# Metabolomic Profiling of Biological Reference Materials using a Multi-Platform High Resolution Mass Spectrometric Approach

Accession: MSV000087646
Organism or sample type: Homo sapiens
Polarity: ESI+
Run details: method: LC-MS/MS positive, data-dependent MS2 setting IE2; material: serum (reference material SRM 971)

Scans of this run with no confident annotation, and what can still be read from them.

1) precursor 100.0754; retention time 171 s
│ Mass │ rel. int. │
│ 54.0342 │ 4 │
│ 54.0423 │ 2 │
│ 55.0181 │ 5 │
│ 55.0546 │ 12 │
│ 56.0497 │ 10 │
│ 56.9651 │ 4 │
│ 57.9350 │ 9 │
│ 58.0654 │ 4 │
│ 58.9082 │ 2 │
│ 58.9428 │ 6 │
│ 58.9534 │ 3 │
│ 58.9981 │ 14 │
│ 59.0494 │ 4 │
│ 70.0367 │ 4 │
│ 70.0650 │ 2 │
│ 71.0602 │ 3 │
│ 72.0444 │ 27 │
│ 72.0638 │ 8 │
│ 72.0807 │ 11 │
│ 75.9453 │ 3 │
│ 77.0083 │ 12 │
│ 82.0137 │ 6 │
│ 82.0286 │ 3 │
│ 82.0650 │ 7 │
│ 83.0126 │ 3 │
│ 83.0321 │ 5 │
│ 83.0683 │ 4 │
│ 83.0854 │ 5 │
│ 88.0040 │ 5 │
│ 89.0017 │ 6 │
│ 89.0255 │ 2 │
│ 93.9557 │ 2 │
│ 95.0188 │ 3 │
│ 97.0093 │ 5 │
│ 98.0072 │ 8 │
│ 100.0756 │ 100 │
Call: The ion is C5H10NO+.

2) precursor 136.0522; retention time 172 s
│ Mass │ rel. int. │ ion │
│ 55.0545 │ 14 │ C4H7+ │
│ 55.9346 │ 17 │  │
│ 72.9371 │ 5 │  │
│ 76.9329 │ 5 │  │
│ 76.9787 │ 7 │ C2H2ClO+ │
│ 80.0497 │ 1 │  │
│ 82.0649 │ 2 │ C5H8N+ │
│ 83.0489 │ 7 │  │
│ 89.9396 │ 2 │  │
│ 90.0103 │ 8 │ C3H5ClN+ │
│ 90.9476 │ 6 │  │
│ 90.9943 │ 2 │ C3H4ClO+ │
│ 91.0313 │ 1 │  │
│ 91.0542 │ 9 │  │
│ 94.8995 │ 2 │  │
│ 94.9436 │ 3 │  │
│ 98.0234 │ 1 │  │
│ 100.0754 │ 9 │ C5H10NO+ │
│ 107.9502 │ 4 │  │
│ 108.0525 │ 2 │  │
│ 108.9582 │ 3 │  │
│ 112.9095 │ 1 │  │
│ 117.9594 │ 4 │  │
│ 118.0058 │ 2 │  │
│ 118.0415 │ 39 │ C5H9ClN+ │
│ 118.0648 │ 1 │  │
│ 119.0256 │ 37 │ C5H8ClO+ │
│ 123.9454 │ 2 │  │
│ 125.9605 │ 8 │  │
│ 136.0523 │ 100 │ C5H11ClNO+ precursor │
Call: Ion formula probably C5H11ClNO+.
Ranked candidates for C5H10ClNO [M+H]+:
  5-aminopentanoyl chloride, NCCCCC(=O)Cl, p=0.15
  5-amino-1-chloropentan-2-one, NCCCC(=O)CCl, p=0.08
  2-aminopentanoyl chloride, CCCC(N)C(=O)Cl, p=0.04
  none of these, p=0.73

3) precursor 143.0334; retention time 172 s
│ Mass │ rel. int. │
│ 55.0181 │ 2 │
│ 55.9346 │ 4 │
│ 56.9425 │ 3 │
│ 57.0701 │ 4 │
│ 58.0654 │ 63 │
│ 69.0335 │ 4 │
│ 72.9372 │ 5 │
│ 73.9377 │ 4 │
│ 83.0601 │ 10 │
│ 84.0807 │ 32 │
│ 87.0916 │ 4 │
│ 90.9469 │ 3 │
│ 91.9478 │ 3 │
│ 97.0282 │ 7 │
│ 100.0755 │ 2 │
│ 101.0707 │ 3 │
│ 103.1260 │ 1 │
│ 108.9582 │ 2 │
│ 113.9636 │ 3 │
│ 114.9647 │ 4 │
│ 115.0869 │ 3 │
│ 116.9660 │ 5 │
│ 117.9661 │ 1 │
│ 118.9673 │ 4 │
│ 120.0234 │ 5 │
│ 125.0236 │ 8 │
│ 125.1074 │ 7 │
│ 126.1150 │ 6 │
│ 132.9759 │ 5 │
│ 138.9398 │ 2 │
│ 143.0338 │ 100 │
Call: Losses from the precursor: H2O to 125.0236, CH2O2 to 97.0282. By mass alone: 125.0236 C6H5O3+, 97.0282 C5H5O2+, 69.0335 C4H5O+.

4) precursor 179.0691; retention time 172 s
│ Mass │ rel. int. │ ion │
│ 60.0558 │ 11 │  │
│ 78.0104 │ 2 │  │
│ 86.0599 │ 14 │ C4H8NO+ │
│ 111.0551 │ 4 │  │
│ 120.0209 │ 100 │ C4H7ClNO+ │
│ 128.0816 │ 42 │ C5H10N3O+ │
│ 137.0475 │ 3 │  │
│ 162.0426 │ 7 │ C5H9ClN3O+ │
│ 179.0687 │ 84 │ C5H12ClN4O+ precursor │
Call: Ion formula probably C5H12ClN4O+.

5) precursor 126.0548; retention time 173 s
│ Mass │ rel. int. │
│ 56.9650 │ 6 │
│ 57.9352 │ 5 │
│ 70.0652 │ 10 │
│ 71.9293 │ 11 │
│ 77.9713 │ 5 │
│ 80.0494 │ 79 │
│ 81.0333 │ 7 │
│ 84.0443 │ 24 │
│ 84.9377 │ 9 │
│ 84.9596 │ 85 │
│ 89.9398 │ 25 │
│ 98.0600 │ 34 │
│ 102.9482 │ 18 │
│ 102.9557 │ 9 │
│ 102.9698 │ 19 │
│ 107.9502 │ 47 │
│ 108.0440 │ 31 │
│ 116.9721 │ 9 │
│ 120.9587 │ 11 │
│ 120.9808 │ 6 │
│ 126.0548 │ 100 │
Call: The ion is C6H8NO2+.

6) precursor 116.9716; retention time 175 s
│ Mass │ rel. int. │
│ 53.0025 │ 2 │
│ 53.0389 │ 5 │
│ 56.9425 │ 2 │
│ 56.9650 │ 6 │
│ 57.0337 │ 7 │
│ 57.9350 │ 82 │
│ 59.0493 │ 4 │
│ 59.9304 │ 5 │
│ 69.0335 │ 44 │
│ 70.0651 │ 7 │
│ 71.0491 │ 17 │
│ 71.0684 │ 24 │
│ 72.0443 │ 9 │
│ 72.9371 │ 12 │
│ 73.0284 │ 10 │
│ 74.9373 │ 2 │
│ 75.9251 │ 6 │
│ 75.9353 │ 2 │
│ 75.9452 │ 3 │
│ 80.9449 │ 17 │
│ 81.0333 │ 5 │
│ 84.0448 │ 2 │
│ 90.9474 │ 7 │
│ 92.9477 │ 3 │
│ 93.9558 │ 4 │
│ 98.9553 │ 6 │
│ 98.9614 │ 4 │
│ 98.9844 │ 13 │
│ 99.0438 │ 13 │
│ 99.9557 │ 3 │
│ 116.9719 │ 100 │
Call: Likely inorganic or metal-containing ion.

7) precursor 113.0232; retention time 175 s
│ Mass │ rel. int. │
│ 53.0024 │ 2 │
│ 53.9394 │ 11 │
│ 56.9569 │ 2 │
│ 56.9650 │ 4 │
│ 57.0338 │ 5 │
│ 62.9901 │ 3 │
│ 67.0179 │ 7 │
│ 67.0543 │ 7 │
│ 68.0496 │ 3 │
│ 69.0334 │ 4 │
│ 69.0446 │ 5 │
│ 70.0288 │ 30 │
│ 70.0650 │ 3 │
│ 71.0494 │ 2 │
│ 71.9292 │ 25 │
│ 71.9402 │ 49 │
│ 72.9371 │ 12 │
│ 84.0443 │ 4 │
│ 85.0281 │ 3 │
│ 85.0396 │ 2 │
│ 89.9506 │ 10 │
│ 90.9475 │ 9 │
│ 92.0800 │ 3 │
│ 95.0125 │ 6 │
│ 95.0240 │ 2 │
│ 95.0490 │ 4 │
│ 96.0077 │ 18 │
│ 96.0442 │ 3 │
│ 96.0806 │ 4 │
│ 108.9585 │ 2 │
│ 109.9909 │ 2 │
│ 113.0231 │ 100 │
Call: Ion C5H5O3+, likely [M+H]+ of C5H4O3; structure open.

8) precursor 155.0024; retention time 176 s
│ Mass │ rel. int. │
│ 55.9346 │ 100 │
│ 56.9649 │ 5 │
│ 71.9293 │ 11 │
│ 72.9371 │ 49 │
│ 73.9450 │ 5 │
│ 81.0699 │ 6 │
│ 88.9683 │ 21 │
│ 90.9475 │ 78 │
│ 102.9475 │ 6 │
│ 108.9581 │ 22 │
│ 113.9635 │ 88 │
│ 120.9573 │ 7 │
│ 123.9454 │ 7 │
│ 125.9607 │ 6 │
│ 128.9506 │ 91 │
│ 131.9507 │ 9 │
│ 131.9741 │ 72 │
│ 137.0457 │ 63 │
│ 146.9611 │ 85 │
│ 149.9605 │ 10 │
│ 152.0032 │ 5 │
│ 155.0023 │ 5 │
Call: Likely inorganic or metal-containing ion.

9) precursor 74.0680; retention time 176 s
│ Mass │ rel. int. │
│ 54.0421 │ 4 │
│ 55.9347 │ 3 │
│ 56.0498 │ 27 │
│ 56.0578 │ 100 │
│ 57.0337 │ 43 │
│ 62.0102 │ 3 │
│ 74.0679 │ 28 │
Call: The ion is C4H9O+. What was isolated is the M+1 isotope of that ion.

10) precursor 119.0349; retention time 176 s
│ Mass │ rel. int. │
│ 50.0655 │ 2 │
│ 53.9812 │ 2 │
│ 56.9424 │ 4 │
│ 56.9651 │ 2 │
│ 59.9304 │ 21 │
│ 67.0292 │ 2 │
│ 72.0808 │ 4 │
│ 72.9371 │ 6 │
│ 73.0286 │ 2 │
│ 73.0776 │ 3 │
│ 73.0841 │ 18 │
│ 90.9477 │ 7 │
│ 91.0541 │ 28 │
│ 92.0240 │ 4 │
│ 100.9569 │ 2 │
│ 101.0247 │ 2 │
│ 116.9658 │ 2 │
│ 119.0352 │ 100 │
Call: The ion is C5H3N4+. This ion alone may not settle the call.

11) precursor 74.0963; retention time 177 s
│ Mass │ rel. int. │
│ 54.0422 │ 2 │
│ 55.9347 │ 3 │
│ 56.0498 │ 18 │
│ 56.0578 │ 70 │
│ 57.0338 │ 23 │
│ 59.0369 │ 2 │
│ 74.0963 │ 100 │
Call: Ion formula probably C4H12N+.

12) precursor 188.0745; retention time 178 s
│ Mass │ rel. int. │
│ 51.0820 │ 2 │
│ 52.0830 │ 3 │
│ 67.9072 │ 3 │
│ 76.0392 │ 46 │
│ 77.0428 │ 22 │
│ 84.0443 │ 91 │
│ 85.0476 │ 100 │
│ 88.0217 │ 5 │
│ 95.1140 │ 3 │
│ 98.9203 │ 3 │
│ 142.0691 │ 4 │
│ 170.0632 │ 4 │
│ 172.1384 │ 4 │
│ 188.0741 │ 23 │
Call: The ion is C7H11N2O4+. Class: Carboxylic acids and derivatives. What was isolated is the M+1 isotope of that ion.

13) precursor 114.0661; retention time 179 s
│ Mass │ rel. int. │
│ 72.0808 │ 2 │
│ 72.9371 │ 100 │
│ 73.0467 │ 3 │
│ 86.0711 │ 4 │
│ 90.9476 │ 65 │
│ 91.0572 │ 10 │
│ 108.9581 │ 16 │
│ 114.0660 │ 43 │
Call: The ion is C4H8N3O+. A better scan would help confirm this. Some main peaks are unassigned, so the spectrum may be mixed.

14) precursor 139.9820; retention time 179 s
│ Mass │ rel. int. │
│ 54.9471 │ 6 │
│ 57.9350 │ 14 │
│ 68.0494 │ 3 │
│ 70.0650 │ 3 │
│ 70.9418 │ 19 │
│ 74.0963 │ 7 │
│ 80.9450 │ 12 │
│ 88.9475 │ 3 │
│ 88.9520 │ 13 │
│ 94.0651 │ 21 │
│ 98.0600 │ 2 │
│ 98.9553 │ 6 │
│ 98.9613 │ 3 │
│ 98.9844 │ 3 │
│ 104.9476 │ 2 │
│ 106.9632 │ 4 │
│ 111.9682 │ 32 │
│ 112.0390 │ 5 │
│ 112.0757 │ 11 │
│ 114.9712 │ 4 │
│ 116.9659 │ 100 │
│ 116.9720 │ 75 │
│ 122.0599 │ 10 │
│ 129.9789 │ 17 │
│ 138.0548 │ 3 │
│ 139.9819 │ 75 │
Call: Likely inorganic or metal-containing ion.

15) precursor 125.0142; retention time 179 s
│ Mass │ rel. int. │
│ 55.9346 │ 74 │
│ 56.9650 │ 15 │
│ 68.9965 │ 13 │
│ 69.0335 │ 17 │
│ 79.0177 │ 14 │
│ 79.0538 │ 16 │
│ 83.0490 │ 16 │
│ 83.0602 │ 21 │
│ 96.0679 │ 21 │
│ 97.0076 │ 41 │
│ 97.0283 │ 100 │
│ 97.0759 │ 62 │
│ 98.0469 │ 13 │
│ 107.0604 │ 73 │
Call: Unassigned.
